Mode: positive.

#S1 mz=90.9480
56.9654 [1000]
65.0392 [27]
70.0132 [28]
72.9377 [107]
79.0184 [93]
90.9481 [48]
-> Neutral losses: H2O to 72.9377. Retention 0.9 min.

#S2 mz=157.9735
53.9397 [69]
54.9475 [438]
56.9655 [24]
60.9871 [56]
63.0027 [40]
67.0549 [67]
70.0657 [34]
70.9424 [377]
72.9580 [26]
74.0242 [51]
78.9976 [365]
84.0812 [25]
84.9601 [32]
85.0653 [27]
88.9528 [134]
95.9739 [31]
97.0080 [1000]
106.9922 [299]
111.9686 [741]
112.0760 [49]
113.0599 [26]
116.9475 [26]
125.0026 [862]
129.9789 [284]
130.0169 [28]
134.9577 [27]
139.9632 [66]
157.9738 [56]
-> Neutral losses: CO to 129.9789, CH2O2 to 111.9686. Retention 1.6 min.

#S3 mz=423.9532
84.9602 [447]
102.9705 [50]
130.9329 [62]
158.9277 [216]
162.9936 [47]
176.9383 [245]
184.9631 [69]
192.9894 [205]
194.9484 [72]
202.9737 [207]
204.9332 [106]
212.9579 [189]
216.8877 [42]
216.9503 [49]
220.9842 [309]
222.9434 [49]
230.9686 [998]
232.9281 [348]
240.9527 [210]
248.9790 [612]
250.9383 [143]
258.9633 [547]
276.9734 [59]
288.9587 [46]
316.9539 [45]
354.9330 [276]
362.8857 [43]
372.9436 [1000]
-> Reads as inorganic or metal-containing ion. Estimated probability 0.80. Retention 1.8 min.

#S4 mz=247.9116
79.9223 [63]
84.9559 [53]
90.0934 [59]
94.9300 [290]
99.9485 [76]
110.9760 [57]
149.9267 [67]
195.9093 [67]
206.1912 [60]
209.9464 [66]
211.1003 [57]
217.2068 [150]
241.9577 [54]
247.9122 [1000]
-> Reads as inorganic or metal-containing ion. Estimated probability 0.65. Retention 2.1 min.

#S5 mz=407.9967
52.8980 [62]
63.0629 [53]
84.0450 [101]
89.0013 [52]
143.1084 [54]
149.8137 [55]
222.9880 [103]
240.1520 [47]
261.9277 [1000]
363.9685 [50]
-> Reads as inorganic or metal-containing ion. Estimated probability 0.65. Retention 2.2 min.

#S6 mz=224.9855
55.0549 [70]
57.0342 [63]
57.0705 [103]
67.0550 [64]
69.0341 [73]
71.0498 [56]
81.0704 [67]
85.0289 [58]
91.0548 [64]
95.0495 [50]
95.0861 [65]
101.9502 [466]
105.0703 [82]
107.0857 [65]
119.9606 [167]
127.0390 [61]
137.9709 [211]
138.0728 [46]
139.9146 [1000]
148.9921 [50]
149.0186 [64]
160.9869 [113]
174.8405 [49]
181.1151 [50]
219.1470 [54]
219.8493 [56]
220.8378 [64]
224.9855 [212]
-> Not annotated. Retention 2.3 min.

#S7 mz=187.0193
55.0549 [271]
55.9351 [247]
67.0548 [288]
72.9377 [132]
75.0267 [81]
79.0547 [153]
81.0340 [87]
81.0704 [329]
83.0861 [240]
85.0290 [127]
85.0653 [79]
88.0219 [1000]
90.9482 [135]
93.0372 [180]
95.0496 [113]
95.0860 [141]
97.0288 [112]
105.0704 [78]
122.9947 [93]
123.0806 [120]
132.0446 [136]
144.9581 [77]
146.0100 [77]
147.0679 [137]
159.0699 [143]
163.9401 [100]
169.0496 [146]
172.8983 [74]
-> Small ions: 97.0288 C5H5O2+, 95.0496 C6H7O+, 85.0290 C4H5O2+, 81.0340 C5H5O+, 67.0548 C5H7+, 55.0549 C4H7+. Retention 2.3 min.

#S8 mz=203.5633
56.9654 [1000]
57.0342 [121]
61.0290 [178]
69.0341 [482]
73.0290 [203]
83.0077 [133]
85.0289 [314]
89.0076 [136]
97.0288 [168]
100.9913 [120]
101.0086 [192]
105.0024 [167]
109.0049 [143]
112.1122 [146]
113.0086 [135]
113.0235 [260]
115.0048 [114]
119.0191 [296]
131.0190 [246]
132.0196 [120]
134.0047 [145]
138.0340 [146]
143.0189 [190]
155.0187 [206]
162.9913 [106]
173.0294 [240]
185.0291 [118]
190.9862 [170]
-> No annotation. Retention 2.9 min.

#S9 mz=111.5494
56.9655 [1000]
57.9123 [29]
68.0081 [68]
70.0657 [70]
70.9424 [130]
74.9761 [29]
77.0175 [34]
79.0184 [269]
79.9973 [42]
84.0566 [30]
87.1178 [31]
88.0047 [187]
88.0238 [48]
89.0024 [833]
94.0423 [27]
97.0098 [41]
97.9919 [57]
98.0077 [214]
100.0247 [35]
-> No confident match or formula. Retention 5.1 min.

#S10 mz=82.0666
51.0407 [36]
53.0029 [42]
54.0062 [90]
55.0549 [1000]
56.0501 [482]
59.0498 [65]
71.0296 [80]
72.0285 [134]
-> Neutral losses: HCN to 55.0549. Small ions: 56.0501 C3H6N+, 55.0549 C4H7+. Retention 5.4 min.

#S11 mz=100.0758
55.0185 [19] (C3H3O+ (C2H7N lost))
55.0549 [146] (C4H7+ (CH3NO lost))
55.0844 [7]
56.0137 [15] (C2H2NO+ (C3H8 lost))
56.0501 [46] (C3H6N+ (C2H4O lost))
57.0454 [153]
57.0705 [16] (C4H9+ (HNCO lost))
58.0294 [82] (C2H4NO+ (C3H6 lost))
58.0658 [38] (C3H8N+ (C2H2O lost))
59.0498 [39] (C3H7O+ (C2H3N lost))
59.0612 [11]
69.0341 [41] (C4H5O+ (CH5N lost))
70.0657 [8]
70.9408 [7]
71.0735 [14]
72.0449 [26] (C3H6NO+ (C2H4 lost))
72.0813 [93] (C4H10N+ (CO lost))
73.0403 [10]
82.0656 [42] (C5H8N+ (H2O lost))
83.0133 [34]
83.0245 [231]
83.0496 [7]
83.0860 [130]
100.0760 [1000] (C5H10NO+ precursor)
-> Tentative composition C5H10NO+. Estimated probability 0.60. Retention 5.5 min.

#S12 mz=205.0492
56.9654 [43]
65.0392 [186] (C5H5+ (C6H4O4 lost))
76.0313 [34]
79.0549 [44]
81.0705 [32]
89.0390 [105] (C7H5+ (C4H4O4 lost))
90.0469 [45]
91.0547 [1000] (C7H7+ (C4H2O4 lost))
95.0495 [36]
104.0260 [35]
105.0702 [57] (C8H9+ (C3O4 lost))
107.0495 [47] (C7H7O+ (C4H2O3 lost))
115.9644 [39]
118.0415 [73]
119.0493 [609] (C8H7O+ (C3H2O3 lost))
119.0856 [34]
121.0286 [39]
123.0808 [34]
132.0207 [76]
135.0442 [86] (C8H7O2+ (C3H2O2 lost))
136.0518 [35]
147.0439 [498] (C9H7O2+ (C2H2O2 lost))
149.0233 [95] (C8H5O3+ (C3H4O lost))
149.0960 [47]
157.0395 [41]
175.0389 [731] (C10H7O3+ (CH2O lost))
179.0704 [43]
189.1274 [47]
-> [M+H-H2O]+ of C11H10O5; a weak lead is 3-(7-methoxy-2h-1,3-benzodioxol-5-yl)prop-2-enoic acid, COc1cc(C=CC(=O)O)cc2c1OCO2 or something close to it. Estimated probability 0.50. Retention 9.0 min.
Possible structures for C11H10O5 [M+H-H2O]+ (probability): 3-(7-methoxy-2h-1,3-benzodioxol-5-yl)prop-2-enoic acid, COc1cc(C=CC(=O)O)cc2c1OCO2 0.26; other 0.74

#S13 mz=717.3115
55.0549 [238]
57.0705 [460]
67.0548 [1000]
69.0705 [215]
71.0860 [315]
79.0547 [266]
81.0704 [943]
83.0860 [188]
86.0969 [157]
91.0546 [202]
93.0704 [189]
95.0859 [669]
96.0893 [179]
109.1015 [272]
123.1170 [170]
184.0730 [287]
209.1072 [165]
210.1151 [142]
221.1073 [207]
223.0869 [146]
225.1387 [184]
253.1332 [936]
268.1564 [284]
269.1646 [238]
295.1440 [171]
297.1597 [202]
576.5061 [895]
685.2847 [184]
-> Small ions: 123.1170 C9H15+, 109.1015 C8H13+, 95.0859 C7H11+, 93.0704 C7H9+, 91.0546 C7H7+, 86.0969 C5H12N+, 83.0860 C6H11+, 81.0704 C6H9+, 79.0547 C6H7+, 71.0860 C5H11+, 69.0705 C5H9+, 67.0548 C5H7+, 57.0705 C4H9+, 55.0549 C4H7+. Possible markers: 91.0546 (benzyl or tropylium). Retention 14.2 min.

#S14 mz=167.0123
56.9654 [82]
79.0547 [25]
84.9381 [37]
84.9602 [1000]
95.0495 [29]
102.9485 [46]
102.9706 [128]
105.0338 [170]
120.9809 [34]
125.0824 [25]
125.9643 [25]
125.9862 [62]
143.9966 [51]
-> Reads as inorganic or metal-containing ion. Estimated probability 0.80. Retention 14.2 min.

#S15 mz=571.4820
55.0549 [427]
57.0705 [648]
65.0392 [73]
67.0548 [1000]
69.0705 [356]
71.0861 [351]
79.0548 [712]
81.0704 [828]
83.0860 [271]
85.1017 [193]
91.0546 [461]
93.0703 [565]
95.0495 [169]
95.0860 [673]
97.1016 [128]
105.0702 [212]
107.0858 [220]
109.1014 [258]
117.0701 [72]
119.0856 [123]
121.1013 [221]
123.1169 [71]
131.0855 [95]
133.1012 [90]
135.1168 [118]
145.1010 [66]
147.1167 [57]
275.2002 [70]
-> Small ions: 147.1167 C11H15+, 145.1010 C11H13+, 135.1168 C10H15+, 133.1012 C10H13+, 131.0855 C10H11+, 123.1169 C9H15+, 121.1013 C9H13+, 119.0856 C9H11+, 117.0701 C9H9+, 109.1014 C8H13+, 107.0858 C8H11+, 105.0702 C8H9+, 97.1016 C7H13+, 95.0860 C7H11+, 95.0495 C6H7O+, 93.0703 C7H9+, 91.0546 C7H7+, 85.1017 C6H13+, 83.0860 C6H11+, 81.0704 C6H9+, 79.0548 C6H7+, 71.0861 C5H11+, 69.0705 C5H9+, 67.0548 C5H7+, 65.0392 C5H5+, 57.0705 C4H9+, 55.0549 C4H7+. Possible markers: 91.0546 (benzyl or tropylium). Retention 14.6 min.

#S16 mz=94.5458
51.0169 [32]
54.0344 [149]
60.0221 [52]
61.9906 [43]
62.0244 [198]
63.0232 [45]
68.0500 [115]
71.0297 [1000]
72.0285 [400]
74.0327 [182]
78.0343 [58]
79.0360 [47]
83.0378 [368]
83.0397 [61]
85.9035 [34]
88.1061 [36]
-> Not annotated. Retention 14.9 min.

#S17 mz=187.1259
55.0549 [246] (C4H7+ (C5H12N2S lost))
55.9351 [39]
59.9309 [41]
59.9909 [34]
60.9387 [86]
67.0549 [28]
79.0549 [27]
83.0860 [249] (C6H11+ (C3H8N2S lost))
83.9725 [24]
88.0220 [1000] (C3H6NS+ (C6H13N lost))
91.0547 [39]
100.9574 [26]
105.0485 [30]
118.9675 [223]
119.0855 [24]
119.9753 [76]
122.9647 [29]
141.9832 [55]
143.0850 [25]
145.1012 [102]
146.0634 [24]
146.0715 [47]
147.0792 [39]
160.0869 [42]
175.8839 [26]
187.1262 [269] (C9H19N2S+ precursor)
-> [M+H]+ of C9H18N2S; a weak lead is 3-cyclohexyl-1,1-dimethylthiourea, CN(C)C(=S)NC1CCCCC1 or something close to it. Estimated probability 0.52. Retention 15.7 min.
Possible structures for C9H18N2S [M+H]+ (probability): 3-cyclohexyl-1,1-dimethylthiourea, CN(C)C(=S)NC1CCCCC1 0.41; other 0.59

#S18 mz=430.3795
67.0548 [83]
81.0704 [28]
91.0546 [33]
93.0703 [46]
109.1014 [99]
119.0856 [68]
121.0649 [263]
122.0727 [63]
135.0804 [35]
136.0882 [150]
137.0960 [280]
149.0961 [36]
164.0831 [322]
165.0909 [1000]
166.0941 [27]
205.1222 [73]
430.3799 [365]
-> Small ions: 121.0649 C8H9O+, 119.0856 C9H11+, 109.1014 C8H13+, 67.0548 C5H7+. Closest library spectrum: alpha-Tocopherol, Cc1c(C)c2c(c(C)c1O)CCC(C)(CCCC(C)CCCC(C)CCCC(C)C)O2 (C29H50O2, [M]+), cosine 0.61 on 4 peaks; too weak to name it. Retention 17.0 min.

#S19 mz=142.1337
56.0501 [518] (C3H6N+ (C4H10N2 lost))
57.0454 [150] (C2H5N2+ (C5H11N lost))
58.0658 [164] (C3H8N+ (C4H8N2 lost))
59.0610 [427] (C2H7N2+ (C5H9N lost))
59.9309 [925]
60.0451 [119]
70.0657 [638] (C4H8N+ (C3H8N2 lost))
71.0609 [207] (C3H7N2+ (C4H9N lost))
72.0814 [157] (C4H10N+ (C3H6N2 lost))
81.0453 [133]
83.0609 [432] (C4H7N2+ (C3H9N lost))
84.0450 [107]
84.0813 [553] (C5H10N+ (C2H6N2 lost))
85.0766 [102] (C4H9N2+ (C3H7N lost))
96.0561 [96]
96.0812 [117] (C6H10N+ (CH6N2 lost))
97.0764 [135] (C5H9N2+ (C2H7N lost))
98.0717 [279] (C4H8N3+ (C3H8 lost))
99.0557 [102]
99.0922 [131] (C5H11N2+ (C2H5N lost))
100.0509 [376]
100.0873 [693] (C4H10N3+ (C3H6 lost))
111.0919 [200] (C6H11N2+ (CH5N lost))
112.0872 [607] (C5H10N3+ (C2H6 lost))
118.9675 [1000]
124.0871 [202]
125.1075 [283] (C7H13N2+ (NH3 lost))
142.1338 [341] (C7H16N3+ precursor)
-> The ion is C7H16N3+. Estimated probability 0.99. Retention 17.9 min.

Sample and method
Source: Arabidopsis thaliana
MS platform: Q Exactive
Genotype: sulfotransferase 2a mutant
Material: leaves
Time: 6 h after wounding
Treatment: wounding
Extract: methanol-water (1:1)
Method: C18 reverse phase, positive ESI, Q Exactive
Setting: ambient light
Dataset: Athaliana WT mutant 0-6h positive mode
